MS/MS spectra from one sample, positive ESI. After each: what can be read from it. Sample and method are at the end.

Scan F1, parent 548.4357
131.0502(97) [C9H7O+],133.0633(38),145.0642(110) [C10H9O+],145.1005(123) [C11H13+],
173.0966(999) [C12H13O+],174.0995(153),175.1103(38),191.1060(65) [C12H15O2+],
207.1036(78) [C12H15O3+],513.3887(37)
-> Best ion formula, uncertain: C33H58NO5+. Confidence 0.58. tR 866 s.

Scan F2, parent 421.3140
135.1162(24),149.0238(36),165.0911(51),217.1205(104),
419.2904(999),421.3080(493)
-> Best ion formula, uncertain: C29H41O2+. Another ion of the same compound would help confirm this. tR 933 s.

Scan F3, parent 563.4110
88.0766(112),121.1029(124),149.1310(205),173.0985(169),
177.0543(999) [C10H9O3+],178.0580(114),203.1764(132),217.1960(157) [C16H25+],
273.2551(171) [C20H33+],503.3507(317) [C34H47O3+ (C3H8O lost)]
-> Best ion formula, uncertain: C37H55O4+. Confidence 0.58. tR 817 s.

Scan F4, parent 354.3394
83.0866(517) [C6H11+],95.0860(597) [C7H11+],97.1034(522),109.1025(999) [C8H13+],
111.1177(483) [C8H15+],123.1171(209),137.1333(325) [C10H17+],165.1628(250) [C12H21+],
277.2916(295) [C20H37+ (C2H7NO2 lost)],338.3427(387)
-> Best ion formula, uncertain: C22H44NO2+. Confidence 0.86. tR 908 s.

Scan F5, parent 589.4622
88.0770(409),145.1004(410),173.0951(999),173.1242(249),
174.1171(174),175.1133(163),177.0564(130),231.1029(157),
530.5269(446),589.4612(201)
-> Fragments with one fitting formula: 88.0770 C4H10NO+. tR 864 s.

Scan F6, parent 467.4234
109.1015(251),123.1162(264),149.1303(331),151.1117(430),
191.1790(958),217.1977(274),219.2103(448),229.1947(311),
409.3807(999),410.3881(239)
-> Formula candidates: C33H55O+ (score 0.68, explains 80%). If C33H55O+: main product ions: 409.3807 C30H49+, 229.1947 C17H25+, 219.2103 C16H27+, 217.1977 C16H25+, 191.1790 C14H23+, 151.1117 C10H15O+, 109.1015 C8H13+. tR 872 s.

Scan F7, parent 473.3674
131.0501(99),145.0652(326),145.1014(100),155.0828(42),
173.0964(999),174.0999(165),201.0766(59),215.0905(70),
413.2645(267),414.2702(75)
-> Formula candidates: C24H49N4O5+ (score 0.17, explains 83%). tR 807 s.

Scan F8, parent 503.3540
191.1076(44) [C12H15O2+],231.1002(282),232.1040(34),249.1101(31),
295.2419(30),311.2381(35),407.3687(43),425.3774(37),
489.4126(29),503.3495(999) [C32H48NaO3+ (precursor)]
-> Ion C32H48NaO3+, likely [M+Na]+ of C32H48O3; structure open. Another ion of the same compound would help confirm this. Confidence 0.70. tR 845 s.

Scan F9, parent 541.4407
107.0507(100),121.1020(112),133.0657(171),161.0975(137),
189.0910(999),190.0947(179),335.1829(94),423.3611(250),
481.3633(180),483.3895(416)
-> No confident match or formula. tR 883 s.

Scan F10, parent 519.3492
177.0536(134),229.0833(104),245.0783(219),247.0943(228),
285.1086(68) [C15H18NaO4+],295.2406(85),297.1443(83) [C17H22NaO3+],473.3019(104) [C30H42NaO3+ (C2H6O lost)],
517.3257(178),519.3441(999) [C32H48NaO4+ (precursor)]
-> Ion C32H48NaO4+, likely [M+Na]+ of C32H48O4; structure open. Another ion of the same compound would help confirm this. Confidence 0.74. tR 851 s.

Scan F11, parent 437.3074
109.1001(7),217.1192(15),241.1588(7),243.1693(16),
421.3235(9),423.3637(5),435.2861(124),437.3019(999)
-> Ion C27H42NaO3+, likely [M+Na]+ of C27H42O3; structure open. tR 742 s.

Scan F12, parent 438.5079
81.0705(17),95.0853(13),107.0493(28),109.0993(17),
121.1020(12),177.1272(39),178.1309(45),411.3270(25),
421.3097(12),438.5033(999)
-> Fragments with one fitting formula: 81.0705 C6H9+. tR 930 s.

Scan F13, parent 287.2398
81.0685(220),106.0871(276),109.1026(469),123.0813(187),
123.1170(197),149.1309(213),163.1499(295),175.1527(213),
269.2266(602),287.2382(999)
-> Fragments with one fitting formula: 163.1499 C12H19+, 109.1026 C8H13+, 106.0871 C4H12NO2+. tR 938 s.

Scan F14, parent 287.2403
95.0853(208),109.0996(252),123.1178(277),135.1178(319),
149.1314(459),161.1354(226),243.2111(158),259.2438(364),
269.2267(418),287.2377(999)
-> Losses from the precursor: CO to 259.2438. Fragments with one fitting formula: 135.1178 C10H15+. Formula candidates: C17H35OS+ (score 0.11, explains 55%). tR 878 s.

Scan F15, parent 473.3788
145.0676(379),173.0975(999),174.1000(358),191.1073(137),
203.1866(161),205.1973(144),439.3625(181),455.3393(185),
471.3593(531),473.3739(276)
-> Unassigned. tR 743 s.

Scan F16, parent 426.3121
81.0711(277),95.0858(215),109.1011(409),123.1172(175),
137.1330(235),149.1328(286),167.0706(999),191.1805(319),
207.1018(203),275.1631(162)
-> Fragments with one fitting formula: 137.1330 C10H17+, 81.0711 C6H9+. Formula candidates: C26H40N3O2+ (score 0.12, explains 96%). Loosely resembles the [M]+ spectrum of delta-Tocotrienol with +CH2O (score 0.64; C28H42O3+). tR 776 s.

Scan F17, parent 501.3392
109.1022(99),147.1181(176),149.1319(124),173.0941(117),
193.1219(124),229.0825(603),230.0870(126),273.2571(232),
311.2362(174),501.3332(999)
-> Fragments with one fitting formula: 109.1022 C8H13+. tR 903 s.

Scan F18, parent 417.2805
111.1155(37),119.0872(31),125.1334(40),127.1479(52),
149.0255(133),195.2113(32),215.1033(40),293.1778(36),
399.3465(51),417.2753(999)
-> Fragments with one fitting formula: 127.1479 C9H19+, 125.1334 C9H17+, 111.1155 C8H15+. tR 892 s.

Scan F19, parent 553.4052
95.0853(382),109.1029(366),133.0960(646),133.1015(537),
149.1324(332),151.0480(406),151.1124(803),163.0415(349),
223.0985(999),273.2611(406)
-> Fragments with one fitting formula: 109.1029 C8H13+. tR 851 s.

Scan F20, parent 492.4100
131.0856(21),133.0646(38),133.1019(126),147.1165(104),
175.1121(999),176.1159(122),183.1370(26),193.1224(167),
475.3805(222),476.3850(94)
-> Losses from the precursor: NH3 to 475.3805. Formula candidates: C29H54N3O3+ (score 0.47, explains 98%). tR 950 s.

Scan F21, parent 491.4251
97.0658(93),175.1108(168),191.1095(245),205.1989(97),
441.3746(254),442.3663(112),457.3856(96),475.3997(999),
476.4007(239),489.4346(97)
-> No confident match or formula. tR 860 s.

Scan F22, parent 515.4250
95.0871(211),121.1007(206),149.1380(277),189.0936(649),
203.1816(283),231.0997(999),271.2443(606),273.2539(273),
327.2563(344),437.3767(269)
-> Losses from the precursor: C6H6 to 437.3767. Fragments with one fitting formula: 95.0871 C7H11+. Formula candidates: C29H59N2O3S+ (score 0.13, explains 91%). tR 900 s.

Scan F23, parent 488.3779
133.0657(50) [C9H9O+],175.1128(119) [C12H15O+],176.1159(85),177.0546(999) [C10H9O3+],
178.0582(133),195.0650(484) [C10H11O4+],196.0680(52),443.3547(96) [C29H47O3+ (CH3NO lost)],
471.3487(199) [C30H47O4+ (NH3 lost)],472.3472(50) [C29H46NO4+ (CH4 lost)]
-> Ion C30H50NO4+, likely [M+NH4]+ of C30H46O4; structure open. Confidence 0.73. tR 919 s.

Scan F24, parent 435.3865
83.0869(36),85.1022(26),107.0493(194) [C7H7O+],108.0521(31),
149.0236(24),149.0963(35),149.1334(30),177.1282(999) [C12H17O+],
178.1318(144),195.1379(22)
-> Best ion formula, uncertain: C28H51O3+. This scan alone may not settle the call. Confidence 0.72. tR 920 s.

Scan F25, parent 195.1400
79.0555(157) [C6H7+],81.0717(388) [C6H9+],93.0698(420) [C7H9+],95.0876(284),
97.0637(145) [C6H9O+ (C6H10O lost)],107.0477(449) [C7H7O+ (C5H12O lost)],109.1031(331) [C8H13+ (C4H6O2 lost)],111.0798(165) [C7H11O+ (C5H8O lost)],
149.1342(999),177.1275(527) [C12H17O+ (H2O lost)]
-> Ion C12H19O2+, likely [M+H]+ of C12H18O2; structure open. Confidence 0.85. tR 937 s.

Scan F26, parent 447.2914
133.0630(27),159.0652(31),175.1108(73),187.0366(725) [C9H8NaO3+],
188.0408(68),191.1789(21),205.0446(37),411.3711(37),
412.3604(28),447.2863(999) [C28H40NaO3+ (precursor)]
-> Best ion formula, uncertain: C28H40NaO3+. Confidence 0.51. tR 776 s.

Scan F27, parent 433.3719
81.0708(56) [C6H9+],105.0698(66) [C8H9+],107.0494(134) [C7H7O+],109.0646(62) [C7H9O+],
119.0861(65) [C9H11+],133.0649(550) [C9H9O+],134.0689(61),147.1171(323),
175.1119(999) [C12H15O+],176.1147(149)
-> Ion C28H49O3+, likely [M+H]+ of C28H48O3; structure open. This scan alone may not settle the call. Confidence 0.73. tR 860 s.

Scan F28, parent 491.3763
97.0657(579) [C6H9O+],119.0492(85) [C8H7O+],131.0496(59) [C9H7O+],135.0802(64) [C9H11O+],
145.0640(73) [C10H9O+],145.1010(72) [C11H13+],173.0959(683) [C12H13O+],174.0999(77),
191.1075(999) [C12H15O2+],192.1093(151)
-> Best ion formula, uncertain: C30H51O5+. Confidence 0.64. tR 780 s.

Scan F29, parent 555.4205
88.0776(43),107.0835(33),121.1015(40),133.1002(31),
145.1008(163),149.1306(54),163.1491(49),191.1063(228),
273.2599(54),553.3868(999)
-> Best ion formula, uncertain: C34H55N2O4+. Another ion of the same compound would help confirm this. Some main peaks are unassigned, so the spectrum may be mixed. tR 855 s.

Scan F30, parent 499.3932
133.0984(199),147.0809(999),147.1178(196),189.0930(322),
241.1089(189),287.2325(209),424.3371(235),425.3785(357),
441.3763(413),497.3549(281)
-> Formula candidates: C28H55N2O3S+ (score 0.08, explains 86%). tR 764 s.

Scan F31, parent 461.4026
95.0494(39),109.1001(40),121.1013(39),123.1168(47),
149.0979(33),151.1119(999) [C10H15O+],152.1152(157),169.1232(112) [C10H17O2+],
443.3869(37),461.3963(65) [C30H53O3+ (precursor)]
-> Best ion formula, uncertain: C30H53O3+. Confidence 0.81. tR 927 s.

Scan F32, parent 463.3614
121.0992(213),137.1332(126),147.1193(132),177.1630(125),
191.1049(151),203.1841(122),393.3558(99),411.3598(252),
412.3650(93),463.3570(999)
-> Ion formula C32H47O2+; adduct and structure open. This scan alone may not settle the call. tR 857 s.

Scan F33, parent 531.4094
97.0655(742) [C6H9O+],107.0489(78) [C7H7O+],119.0497(103) [C8H7O+],131.0493(101) [C9H7O+],
145.0648(154) [C10H9O+],145.1008(117) [C11H13+],173.0967(740) [C12H13O+],174.1003(104),
191.1073(999) [C12H15O2+],192.1101(120)
-> Best ion formula, uncertain: C32H55N2O4+. Another ion of the same compound would help confirm this. Confidence 0.53. tR 855 s.

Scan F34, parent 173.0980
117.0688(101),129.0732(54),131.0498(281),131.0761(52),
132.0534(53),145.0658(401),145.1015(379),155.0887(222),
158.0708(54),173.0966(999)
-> Losses from the precursor: H2O to 155.0887, C2H4 to 145.0658, C3H6 to 131.0498. Formula candidates: C12H13O+ (score 0.88, explains 50%). If C12H13O+: fragments: 145.1015 C11H13+, 145.0658 C10H9O+, 131.0498 C9H7O+, 117.0688 C9H9+. tR 869 s.

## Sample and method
Sample origin: Euphorbia hyssopifolia
Acquired on: Maxis II q-TOF
Study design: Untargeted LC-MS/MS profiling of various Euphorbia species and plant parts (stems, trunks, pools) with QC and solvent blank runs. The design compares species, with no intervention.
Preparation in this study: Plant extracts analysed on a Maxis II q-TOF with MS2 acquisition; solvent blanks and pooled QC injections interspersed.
Material: stem
Project: Various plant parts
Keywords: Euphorbia, LC-MS
